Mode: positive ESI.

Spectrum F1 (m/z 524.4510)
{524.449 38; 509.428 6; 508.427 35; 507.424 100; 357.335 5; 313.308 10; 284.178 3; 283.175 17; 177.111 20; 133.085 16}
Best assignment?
Tentatively CCCCCCCCCCCCCCCCOCCOCCOCCOCCOCCOCCO or a related isomer (C28H58O7, [M+NH4]+). Likely class: Organooxygen compounds. Elutes at 8.0 min.
Annotated peaks: 524.449 C28H62NO7+ precursor | 507.424 C28H59O7+ (NH3 lost) | 283.175 C12H27O7+
Candidates for C28H58O7 [M+NH4]+, with the chance of each: CCCCCCCCCCCCCCCCOCCOCCOCCOCCOCCOCCO, p=52% | other, p=48%

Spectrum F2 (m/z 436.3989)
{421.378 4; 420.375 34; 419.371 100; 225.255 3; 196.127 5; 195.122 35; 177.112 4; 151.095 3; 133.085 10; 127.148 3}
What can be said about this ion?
Tentatively 2-[2-[2-(2-hexadecoxyethoxy)ethoxy]ethoxy]ethanol, CCCCCCCCCCCCCCCCOCCOCCOCCOCCO or a related isomer (C24H50O5, [M+NH4]+). Likely class: Organooxygen compounds. Elutes at 8.1 min.
Annotated peaks: 419.371 C24H51O5+ (NH3 lost) | 195.122 C8H19O5+
Candidates for C24H50O5 [M+NH4]+, with the chance of each: 2-[2-[2-(2-hexadecoxyethoxy)ethoxy]ethoxy]ethanol, CCCCCCCCCCCCCCCCOCCOCCOCCOCCO, p=53% | other, p=47%

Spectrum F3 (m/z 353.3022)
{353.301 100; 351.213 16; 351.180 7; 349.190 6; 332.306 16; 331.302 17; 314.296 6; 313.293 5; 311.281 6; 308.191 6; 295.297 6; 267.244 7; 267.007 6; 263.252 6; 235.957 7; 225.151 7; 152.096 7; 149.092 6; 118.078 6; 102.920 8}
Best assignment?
Tentative composition C20H42NaO3+. This ion alone may not settle the call. Elutes at 8.1 min.

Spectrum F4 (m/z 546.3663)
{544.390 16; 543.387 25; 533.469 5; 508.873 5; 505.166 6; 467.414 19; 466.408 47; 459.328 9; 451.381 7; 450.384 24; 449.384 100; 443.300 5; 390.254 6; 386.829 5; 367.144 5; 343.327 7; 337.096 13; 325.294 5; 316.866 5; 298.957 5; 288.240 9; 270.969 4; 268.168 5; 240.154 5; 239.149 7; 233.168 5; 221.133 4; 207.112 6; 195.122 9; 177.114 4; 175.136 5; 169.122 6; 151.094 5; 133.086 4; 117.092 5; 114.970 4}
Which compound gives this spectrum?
Ion C25H56NO9S+, likely [M+NH4]+ of C25H52O9S; structure open. Elutes at 8.1 min.

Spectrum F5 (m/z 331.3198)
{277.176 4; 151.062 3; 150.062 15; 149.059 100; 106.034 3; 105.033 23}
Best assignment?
Tentative composition C20H43O3+. Elutes at 8.1 min.

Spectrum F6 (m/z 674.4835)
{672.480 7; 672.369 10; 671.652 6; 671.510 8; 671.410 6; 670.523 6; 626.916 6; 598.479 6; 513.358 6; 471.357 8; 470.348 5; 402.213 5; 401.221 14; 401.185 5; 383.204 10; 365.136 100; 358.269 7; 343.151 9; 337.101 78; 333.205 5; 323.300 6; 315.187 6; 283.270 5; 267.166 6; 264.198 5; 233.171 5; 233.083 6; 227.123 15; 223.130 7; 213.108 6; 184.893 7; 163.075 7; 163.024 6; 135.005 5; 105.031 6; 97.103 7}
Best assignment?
Tentative composition C36H68NO10+. This scan alone may not settle the call. Elutes at 8.1 min.

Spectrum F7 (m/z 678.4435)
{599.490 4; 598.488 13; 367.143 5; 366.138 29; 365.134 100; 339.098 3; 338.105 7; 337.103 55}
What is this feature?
Tentative composition C31H68NO12S+. This ion alone may not settle the call. Elutes at 8.2 min.

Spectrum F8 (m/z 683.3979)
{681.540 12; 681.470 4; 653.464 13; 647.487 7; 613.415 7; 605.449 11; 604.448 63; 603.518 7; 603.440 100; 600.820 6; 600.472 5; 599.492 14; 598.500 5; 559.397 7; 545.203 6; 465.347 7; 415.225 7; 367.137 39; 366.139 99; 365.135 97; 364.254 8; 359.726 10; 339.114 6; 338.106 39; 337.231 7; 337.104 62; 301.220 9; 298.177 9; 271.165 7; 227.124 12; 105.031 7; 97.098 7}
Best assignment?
Tentative composition C31H64NaO12S+. This scan alone may not settle the call. Elutes at 8.2 min.

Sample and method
Organism or sample type: Homo sapiens
Instrument: maXis
Study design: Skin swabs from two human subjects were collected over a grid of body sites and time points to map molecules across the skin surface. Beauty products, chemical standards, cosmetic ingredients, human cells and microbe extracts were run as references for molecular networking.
Sample metadata: material: skin swab
Title: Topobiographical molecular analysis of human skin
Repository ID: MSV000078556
